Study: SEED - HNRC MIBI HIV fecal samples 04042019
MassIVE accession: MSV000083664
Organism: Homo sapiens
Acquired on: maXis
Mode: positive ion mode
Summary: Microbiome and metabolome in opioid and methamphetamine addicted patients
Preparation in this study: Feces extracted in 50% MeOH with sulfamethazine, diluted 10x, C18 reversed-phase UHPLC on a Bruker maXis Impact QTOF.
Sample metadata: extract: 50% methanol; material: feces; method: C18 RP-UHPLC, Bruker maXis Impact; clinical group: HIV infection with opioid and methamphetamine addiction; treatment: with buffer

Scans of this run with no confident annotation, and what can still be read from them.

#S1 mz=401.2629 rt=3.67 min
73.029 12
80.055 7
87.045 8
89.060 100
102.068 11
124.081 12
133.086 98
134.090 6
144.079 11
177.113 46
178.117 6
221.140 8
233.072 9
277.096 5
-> Low-mass fragments fit 89.060 C4H9O2+, 87.045 C4H7O2+, 73.029 C3H5O2+. Formula: undetermined. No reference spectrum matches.

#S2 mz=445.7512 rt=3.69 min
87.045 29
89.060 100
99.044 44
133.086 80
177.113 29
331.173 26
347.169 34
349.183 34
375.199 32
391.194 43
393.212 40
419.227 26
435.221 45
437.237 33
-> Low-mass fragments fit 89.060 C4H9O2+, 87.045 C4H7O2+. Formula: undetermined. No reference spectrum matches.

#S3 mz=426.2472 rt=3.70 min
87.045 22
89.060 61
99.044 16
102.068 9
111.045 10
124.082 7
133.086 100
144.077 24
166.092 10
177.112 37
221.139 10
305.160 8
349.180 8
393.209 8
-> Low-mass fragments fit 89.060 C4H9O2+, 87.045 C4H7O2+. Formula: undetermined. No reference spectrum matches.

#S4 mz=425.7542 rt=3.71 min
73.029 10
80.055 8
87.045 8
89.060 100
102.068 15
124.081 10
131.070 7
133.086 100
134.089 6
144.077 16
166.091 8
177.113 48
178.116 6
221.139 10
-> Low-mass fragments fit 89.060 C4H9O2+, 87.045 C4H7O2+, 73.029 C3H5O2+. Formula: undetermined. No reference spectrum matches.

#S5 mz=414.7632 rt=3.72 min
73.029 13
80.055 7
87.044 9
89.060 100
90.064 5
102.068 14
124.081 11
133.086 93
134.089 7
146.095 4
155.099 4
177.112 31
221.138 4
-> Low-mass fragments fit 89.060 C4H9O2+, 87.044 C4H7O2+, 73.029 C3H5O2+. Formula: undetermined. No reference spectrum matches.

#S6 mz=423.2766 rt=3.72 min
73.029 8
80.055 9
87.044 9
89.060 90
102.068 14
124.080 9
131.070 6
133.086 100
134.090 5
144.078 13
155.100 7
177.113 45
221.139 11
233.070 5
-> Low-mass fragments fit 89.060 C4H9O2+, 87.044 C4H7O2+, 73.029 C3H5O2+. Formula: undetermined. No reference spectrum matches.

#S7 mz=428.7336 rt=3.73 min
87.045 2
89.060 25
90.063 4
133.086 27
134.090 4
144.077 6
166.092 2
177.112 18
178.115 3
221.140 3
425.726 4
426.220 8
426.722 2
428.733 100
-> Low-mass fragments fit 89.060 C4H9O2+, 87.045 C4H7O2+. Formula: undetermined. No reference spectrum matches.

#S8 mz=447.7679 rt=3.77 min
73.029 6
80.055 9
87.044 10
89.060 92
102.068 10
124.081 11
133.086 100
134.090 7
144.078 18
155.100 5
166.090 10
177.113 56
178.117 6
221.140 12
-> Low-mass fragments fit 89.060 C4H9O2+, 87.044 C4H7O2+, 73.029 C3H5O2+. Formula: undetermined. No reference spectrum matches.

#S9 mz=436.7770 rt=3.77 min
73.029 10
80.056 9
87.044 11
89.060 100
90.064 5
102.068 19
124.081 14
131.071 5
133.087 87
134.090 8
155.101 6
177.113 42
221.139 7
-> Low-mass fragments fit 89.060 C4H9O2+, 87.044 C4H7O2+, 73.029 C3H5O2+. Formula: undetermined. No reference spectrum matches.

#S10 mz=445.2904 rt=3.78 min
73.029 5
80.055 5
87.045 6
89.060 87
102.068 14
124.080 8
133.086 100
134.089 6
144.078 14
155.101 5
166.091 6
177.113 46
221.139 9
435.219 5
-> Low-mass fragments fit 89.060 C4H9O2+, 87.045 C4H7O2+, 73.029 C3H5O2+. Formula: undetermined. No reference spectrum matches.

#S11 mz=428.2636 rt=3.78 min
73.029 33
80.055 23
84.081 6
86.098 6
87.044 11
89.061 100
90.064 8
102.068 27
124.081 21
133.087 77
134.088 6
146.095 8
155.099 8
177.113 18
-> Low-mass fragments fit 89.061 C4H9O2+, 87.044 C4H7O2+, 86.098 C5H12N+, 84.081 C5H10N+, 73.029 C3H5O2+. Formula: undetermined. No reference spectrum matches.

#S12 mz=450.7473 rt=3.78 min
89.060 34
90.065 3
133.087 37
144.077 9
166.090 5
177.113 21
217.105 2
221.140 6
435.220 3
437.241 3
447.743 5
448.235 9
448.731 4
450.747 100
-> Low-mass fragments fit 89.060 C4H9O2+. Formula: undetermined. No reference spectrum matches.

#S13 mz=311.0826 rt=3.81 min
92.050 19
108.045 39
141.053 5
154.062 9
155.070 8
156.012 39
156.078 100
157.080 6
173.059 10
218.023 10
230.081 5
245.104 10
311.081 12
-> Likely Sulfadimethoxine, COc1cc(NS(=O)(=O)c2ccc(N)cc2)nc(OC)n1 (C12H14N4O4S, [M+H]+). Class: Benzene and substituted derivatives. Estimated probability 0.79.
Ranked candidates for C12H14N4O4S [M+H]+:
Sulfadimethoxine, COc1cc(NS(=O)(=O)c2ccc(N)cc2)nc(OC)n1, p=0.79
sulphamoprine, COc1cc(OC)nc(NS(=O)(=O)c2ccc(N)cc2)n1, p=0.09
Sulfadoxine, COc1ncnc(NS(=O)(=O)c2ccc(N)cc2)c1OC, p=0.05
none of these, p=0.07
Peak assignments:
m/z 311.081 precursor
m/z 245.104 C12H13N4O2+ (loss of H2O2S)
m/z 218.023 C6H8N3O4S+ (*S(=O)(=O)Nc1cc(OC)nc(OC)n1)
m/z 156.078 C6H10N3O2+ (*Nc1cc(OC)nc(OC)n1)
m/z 156.012 C6H6NO2S+ (*S(=O)(=O)c1ccc(N)cc1)
m/z 154.062 C6H8N3O2+ (*Nc1cc(OC)nc(OC)n1)
m/z 108.045 C6H6NO+
m/z 92.050 C6H6N+ (*c1ccc(N)cc1)

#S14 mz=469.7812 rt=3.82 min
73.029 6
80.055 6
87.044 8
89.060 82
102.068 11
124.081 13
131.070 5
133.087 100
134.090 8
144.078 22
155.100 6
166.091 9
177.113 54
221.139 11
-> Low-mass fragments fit 89.060 C4H9O2+, 87.044 C4H7O2+, 73.029 C3H5O2+. Formula: undetermined. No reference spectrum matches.

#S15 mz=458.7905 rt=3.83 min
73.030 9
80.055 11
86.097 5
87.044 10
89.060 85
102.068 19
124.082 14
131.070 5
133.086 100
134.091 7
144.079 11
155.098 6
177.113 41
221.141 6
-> Low-mass fragments fit 89.060 C4H9O2+, 87.044 C4H7O2+, 73.030 C3H5O2+. Formula: undetermined. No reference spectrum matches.

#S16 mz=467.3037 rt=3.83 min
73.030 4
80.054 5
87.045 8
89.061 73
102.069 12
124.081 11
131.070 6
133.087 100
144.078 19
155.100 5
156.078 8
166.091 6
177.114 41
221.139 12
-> Low-mass fragments fit 89.061 C4H9O2+, 87.045 C4H7O2+. Formula: undetermined. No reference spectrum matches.

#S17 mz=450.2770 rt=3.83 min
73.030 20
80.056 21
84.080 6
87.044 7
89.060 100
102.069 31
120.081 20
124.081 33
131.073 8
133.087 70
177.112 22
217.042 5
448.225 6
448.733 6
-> Low-mass fragments fit 89.060 C4H9O2+, 87.044 C4H7O2+, 84.080 C5H10N+, 73.030 C3H5O2+. Formula: undetermined. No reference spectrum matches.

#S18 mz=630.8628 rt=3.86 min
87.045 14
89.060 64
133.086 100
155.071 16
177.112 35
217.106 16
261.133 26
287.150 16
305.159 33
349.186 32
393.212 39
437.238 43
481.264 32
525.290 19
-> Low-mass fragments fit 89.060 C4H9O2+, 87.045 C4H7O2+. Formula: undetermined. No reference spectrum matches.

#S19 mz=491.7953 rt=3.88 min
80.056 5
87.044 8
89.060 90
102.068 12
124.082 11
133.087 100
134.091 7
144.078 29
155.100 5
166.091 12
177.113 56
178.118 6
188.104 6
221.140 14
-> Low-mass fragments fit 89.060 C4H9O2+, 87.044 C4H7O2+. Formula: undetermined. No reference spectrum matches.

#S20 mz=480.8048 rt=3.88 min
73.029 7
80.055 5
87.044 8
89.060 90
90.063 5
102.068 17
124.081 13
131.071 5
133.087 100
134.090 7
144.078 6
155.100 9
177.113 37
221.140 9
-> Low-mass fragments fit 89.060 C4H9O2+, 87.044 C4H7O2+, 73.029 C3H5O2+. Formula: undetermined. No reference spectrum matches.

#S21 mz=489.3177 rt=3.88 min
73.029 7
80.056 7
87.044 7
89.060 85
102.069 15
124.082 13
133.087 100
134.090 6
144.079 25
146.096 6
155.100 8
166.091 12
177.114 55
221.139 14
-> Low-mass fragments fit 89.060 C4H9O2+, 87.044 C4H7O2+, 73.029 C3H5O2+. Formula: undetermined. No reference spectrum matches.

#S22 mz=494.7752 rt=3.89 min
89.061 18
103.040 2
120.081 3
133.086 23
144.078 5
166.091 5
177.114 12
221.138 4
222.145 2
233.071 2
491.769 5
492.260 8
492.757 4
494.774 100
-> Low-mass fragments fit 120.081 C8H10N+, 103.040 C4H7O3+, 89.061 C4H9O2+. Formula: undetermined. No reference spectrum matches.

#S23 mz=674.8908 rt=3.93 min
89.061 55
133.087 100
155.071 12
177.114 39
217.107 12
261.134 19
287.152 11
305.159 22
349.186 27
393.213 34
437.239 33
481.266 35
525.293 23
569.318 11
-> Low-mass fragments fit 89.061 C4H9O2+. Formula: undetermined. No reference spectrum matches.

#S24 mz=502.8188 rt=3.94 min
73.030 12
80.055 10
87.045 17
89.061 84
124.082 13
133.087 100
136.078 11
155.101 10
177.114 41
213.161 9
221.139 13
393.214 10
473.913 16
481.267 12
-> Low-mass fragments fit 89.061 C4H9O2+, 87.045 C4H7O2+, 73.030 C3H5O2+. Formula: undetermined. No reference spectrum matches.

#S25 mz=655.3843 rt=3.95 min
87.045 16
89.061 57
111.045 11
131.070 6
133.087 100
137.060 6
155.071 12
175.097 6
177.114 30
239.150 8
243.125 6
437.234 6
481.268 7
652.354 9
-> Low-mass fragments fit 89.061 C4H9O2+, 87.045 C4H7O2+. Formula: undetermined. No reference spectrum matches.

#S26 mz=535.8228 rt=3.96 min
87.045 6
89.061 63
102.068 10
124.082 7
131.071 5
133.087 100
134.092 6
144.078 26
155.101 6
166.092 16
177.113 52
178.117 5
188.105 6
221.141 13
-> Low-mass fragments fit 89.061 C4H9O2+, 87.045 C4H7O2+. Formula: undetermined. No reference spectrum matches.

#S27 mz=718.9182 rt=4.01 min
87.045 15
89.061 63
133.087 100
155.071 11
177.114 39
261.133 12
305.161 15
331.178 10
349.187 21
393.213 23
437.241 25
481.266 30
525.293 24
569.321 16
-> Low-mass fragments fit 89.061 C4H9O2+, 87.045 C4H7O2+. Formula: undetermined. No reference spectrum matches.

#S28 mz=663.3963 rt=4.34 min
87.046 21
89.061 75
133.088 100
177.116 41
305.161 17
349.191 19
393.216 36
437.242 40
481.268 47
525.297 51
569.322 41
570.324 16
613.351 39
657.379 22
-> Ion formula probably C33H59O13+. Estimated probability 0.77.
Peak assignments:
m/z 569.322 C26H49O13+ (loss of C7H10)
m/z 525.297 C24H45O12+ (loss of C9H14O)
m/z 481.268 C22H41O11+ (loss of C11H18O2)
m/z 437.242 C20H37O10+
m/z 393.216 C18H33O9+
m/z 305.161 C14H25O7+
m/z 89.061 C4H9O2+

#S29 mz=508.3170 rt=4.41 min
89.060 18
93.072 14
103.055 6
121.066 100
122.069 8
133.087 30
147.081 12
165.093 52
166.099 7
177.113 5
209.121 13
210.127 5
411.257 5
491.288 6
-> Likely OCCOCCOCCOCCOCCOCCOCCOCCOCCOc1ccccc1 (C24H42O10, [M+NH4]+). Estimated probability 0.74.
Ranked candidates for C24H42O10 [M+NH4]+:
OCCOCCOCCOCCOCCOCCOCCOCCOCCOc1ccccc1, p=0.74
none of these, p=0.26
Peak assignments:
m/z 491.288 C24H43O10+ (loss of NH3)
m/z 411.257 C19H39O9+ (loss of C5H7NO)
m/z 177.113 C8H17O4+ (*CCOCCOCCOCCO)
m/z 165.093 C10H13O2+ (*CCOCCOc1ccccc1)
m/z 147.081 C10H11O+
m/z 121.066 C8H9O+ (*CCOc1ccccc1)
m/z 103.055 C8H7+
m/z 89.060 C4H9O2+ (*CCOCCO)
